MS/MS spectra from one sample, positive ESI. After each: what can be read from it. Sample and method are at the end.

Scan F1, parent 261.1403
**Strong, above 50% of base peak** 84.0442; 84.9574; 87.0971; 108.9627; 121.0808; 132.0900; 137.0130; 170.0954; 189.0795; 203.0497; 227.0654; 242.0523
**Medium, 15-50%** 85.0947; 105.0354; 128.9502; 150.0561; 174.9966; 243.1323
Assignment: Low-mass fragments fit 170.0954 C12H12N+. Retention time: 2.3 min.

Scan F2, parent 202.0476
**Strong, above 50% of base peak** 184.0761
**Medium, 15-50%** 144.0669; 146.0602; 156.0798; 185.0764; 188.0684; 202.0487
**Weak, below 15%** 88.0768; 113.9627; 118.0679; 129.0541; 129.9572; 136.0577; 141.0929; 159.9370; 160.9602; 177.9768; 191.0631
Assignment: Low-mass fragments fit 129.0541 C6H9O3+. Retention time: 2.2 min.

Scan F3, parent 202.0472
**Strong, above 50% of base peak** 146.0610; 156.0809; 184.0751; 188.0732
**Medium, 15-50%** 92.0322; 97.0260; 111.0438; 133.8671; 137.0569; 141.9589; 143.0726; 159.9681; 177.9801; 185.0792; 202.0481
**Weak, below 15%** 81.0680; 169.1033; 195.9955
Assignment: Low-mass fragments fit 111.0438 C6H7O2+. Retention time: 2.2 min.

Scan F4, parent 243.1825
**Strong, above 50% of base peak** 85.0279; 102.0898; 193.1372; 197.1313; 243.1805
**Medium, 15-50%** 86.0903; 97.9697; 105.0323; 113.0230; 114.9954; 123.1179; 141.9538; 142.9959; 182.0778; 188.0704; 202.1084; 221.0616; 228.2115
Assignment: Unassigned. Retention time: 2.3 min.

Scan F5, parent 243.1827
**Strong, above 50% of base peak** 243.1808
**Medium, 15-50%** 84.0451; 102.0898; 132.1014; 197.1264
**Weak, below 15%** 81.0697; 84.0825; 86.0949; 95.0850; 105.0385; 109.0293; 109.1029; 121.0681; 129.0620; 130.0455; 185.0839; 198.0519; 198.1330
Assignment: Low-mass fragments fit 132.1014 C6H14NO2+, 95.0850 C7H11+, 81.0697 C6H9+. Retention time: 2.4 min.

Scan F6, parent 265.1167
**Strong, above 50% of base peak** 130.0502 [C5H8NO3+]
**Medium, 15-50%** 84.0426 [C2H7NNaO+]; 198.0505; 265.1203
**Weak, below 15%** 79.1037; 91.0510; 101.0713 [C4H9N2O+]; 120.0813 [C8H10N+]; 131.0540; 131.9954; 136.0727 [C6H11NNaO+]; 141.0210; 148.0686; 176.0712; 187.1151; 228.0405; 247.1037 [C11H16N2NaO3+ loss of H2O]; 248.0897
Assignment: Best ion formula, uncertain: C11H18N2NaO4+. This ion alone may not settle the call. (p = 0.56). Retention time: 2.3 min.

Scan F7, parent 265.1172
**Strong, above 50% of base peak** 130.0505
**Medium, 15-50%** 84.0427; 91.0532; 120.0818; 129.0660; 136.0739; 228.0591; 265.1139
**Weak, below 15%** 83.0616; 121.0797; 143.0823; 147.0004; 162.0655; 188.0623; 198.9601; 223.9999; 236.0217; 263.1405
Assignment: [M+H]+ of C13H16N2O4; a weak lead is Phenylacetylglutamine, NC(=O)CCC(NC(=O)Cc1ccccc1)C(=O)O or something close to it. Retention time: 2.3 min.

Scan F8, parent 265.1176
**Strong, above 50% of base peak** 130.0492 [C5H8NO3+]
**Medium, 15-50%** 84.0420; 91.0546 [C7H7+]; 120.0818; 129.0668; 248.0900
**Weak, below 15%** 102.0912 [C5H12NO+]; 105.0313; 131.0520; 131.0665; 147.0751 [C5H11N2O3+]; 147.9708; 193.0351; 198.0488; 205.1126; 207.1176; 234.0660; 254.0331
Assignment: Tentatively Phenylacetylglutamine, NC(=O)CCC(NC(=O)Cc1ccccc1)C(=O)O (C13H16N2O4, [M+H]+). Class: Carboxylic acids and derivatives. (p = 0.56). Retention time: 2.4 min.
Possible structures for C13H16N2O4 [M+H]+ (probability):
  56% Phenylacetylglutamine, NC(=O)CCC(NC(=O)Cc1ccccc1)C(=O)O
  44% none of these

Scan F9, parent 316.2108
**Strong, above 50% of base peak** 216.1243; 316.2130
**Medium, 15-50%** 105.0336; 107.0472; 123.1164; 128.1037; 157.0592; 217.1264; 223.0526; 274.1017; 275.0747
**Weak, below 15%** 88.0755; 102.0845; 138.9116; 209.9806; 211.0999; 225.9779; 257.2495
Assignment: Low-mass fragments fit 123.1164 C9H15+, 88.0755 C4H10NO+. Retention time: 2.3 min.

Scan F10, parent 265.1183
**Strong, above 50% of base peak** 130.0495 [C5H8NO3+]
**Medium, 15-50%** 84.0440 [C4H6NO+]; 136.0745 [C8H10NO+]; 159.0940; 202.1249; 220.0990
**Weak, below 15%** 83.0609 [C4H7N2+]; 85.0304; 105.0319; 140.9439; 149.0145; 157.0650 [C11H9O+]; 195.0164; 205.0115; 214.0614 [C13H10O3+•]; 242.0287; 248.0433; 265.1177 [C13H17N2O4+ precursor]
Assignment: Tentatively Phenylacetylglutamine, NC(=O)CCC(NC(=O)Cc1ccccc1)C(=O)O (C13H16N2O4, [M+H]+). Class: Carboxylic acids and derivatives. (p = 0.56). Retention time: 2.3 min.
Possible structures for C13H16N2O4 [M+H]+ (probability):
  56% Phenylacetylglutamine, NC(=O)CCC(NC(=O)Cc1ccccc1)C(=O)O
  44% none of these

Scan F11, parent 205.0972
**Strong, above 50% of base peak** 188.0708 [C11H10NO2+ loss of NH3]
**Medium, 15-50%** 146.0594 [C9H8NO+ loss of C2H5NO]
**Weak, below 15%** 117.0558; 118.0653 [C8H8N+ (piece *c1c[nH]c2ccccc12)]; 127.0751; 130.0658; 133.0834; 142.0643 [C10H8N+ loss of CH5NO2]; 143.0715; 144.0825; 159.0935; 161.0818; 163.0112; 170.0612; 171.0627; 188.0448; 189.0753; 205.0970 [C11H13N2O2+ precursor]
Assignment: Likely Tryptophan, NC(Cc1c[nH]c2ccccc12)C(=O)O (C11H12N2O2, [M+H]+). Class: Indoles and derivatives. A better scan would help confirm this. (p = 0.87). Retention time: 2.2 min.
Possible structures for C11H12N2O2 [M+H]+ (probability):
  87% Tryptophan, NC(Cc1c[nH]c2ccccc12)C(=O)O
  13% none of these

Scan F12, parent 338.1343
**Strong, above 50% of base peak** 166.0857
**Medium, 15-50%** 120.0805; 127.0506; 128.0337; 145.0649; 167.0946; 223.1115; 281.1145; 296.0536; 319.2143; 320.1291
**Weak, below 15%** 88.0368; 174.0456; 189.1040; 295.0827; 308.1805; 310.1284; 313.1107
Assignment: Best ion formula, uncertain: C15H20N3O6+. Retention time: 2.2 min.

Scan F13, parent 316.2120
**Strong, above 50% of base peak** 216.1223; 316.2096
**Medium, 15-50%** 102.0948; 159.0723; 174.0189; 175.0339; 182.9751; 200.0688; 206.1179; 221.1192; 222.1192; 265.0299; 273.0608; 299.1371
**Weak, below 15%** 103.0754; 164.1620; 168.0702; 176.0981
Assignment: Best ion formula, uncertain: C16H30NO5+. A better scan would help confirm this. Much of the strong signal is not assigned to this ion. Retention time: 2.2 min.

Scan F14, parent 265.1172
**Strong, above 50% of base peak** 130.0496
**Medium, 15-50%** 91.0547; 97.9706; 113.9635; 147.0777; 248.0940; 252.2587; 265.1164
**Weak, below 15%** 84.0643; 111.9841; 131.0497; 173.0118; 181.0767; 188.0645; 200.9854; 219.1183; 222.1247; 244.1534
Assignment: Best ion formula, uncertain: C13H17N2O4+. A better scan would help confirm this. Retention time: 2.2 min.

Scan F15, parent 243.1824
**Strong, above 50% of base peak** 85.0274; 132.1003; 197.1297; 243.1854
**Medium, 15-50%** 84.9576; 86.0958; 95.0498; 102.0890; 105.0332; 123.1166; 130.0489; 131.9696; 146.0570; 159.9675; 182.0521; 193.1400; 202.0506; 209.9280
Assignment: Low-mass fragments fit 123.1166 C9H15+, 86.0958 C5H12N+. Retention time: 2.4 min.

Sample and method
Organism or sample type: Homo sapiens
MS platform: maXis 4G
Preparation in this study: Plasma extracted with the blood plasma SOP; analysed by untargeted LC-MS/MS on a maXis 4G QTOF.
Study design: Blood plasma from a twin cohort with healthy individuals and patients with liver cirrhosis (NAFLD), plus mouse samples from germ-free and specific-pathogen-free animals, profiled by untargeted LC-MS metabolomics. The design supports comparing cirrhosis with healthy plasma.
Material: blood plasma
Clinical group: healthy
Title: Nobel twin study blood plasma
